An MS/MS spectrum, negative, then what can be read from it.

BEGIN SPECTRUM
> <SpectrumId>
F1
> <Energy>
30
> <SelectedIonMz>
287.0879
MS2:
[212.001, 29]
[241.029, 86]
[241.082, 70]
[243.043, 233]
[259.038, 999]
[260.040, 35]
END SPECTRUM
Composition C11H15N2O7-; not identified further. Some main peaks are unassigned, so the spectrum may be mixed. The spectrum may be mixed. RT = 129 s

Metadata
Organism or sample type: Mus musculus
Mass spectrometer: Thermo Orbitrap Exploris 120
Time: 8 weeks
Dose: 0 mg/kg
Material: ileal contents
Treatment: saline control (gavage)
Strain: C57BL/6J
Extract: 80% methanol-water
Study: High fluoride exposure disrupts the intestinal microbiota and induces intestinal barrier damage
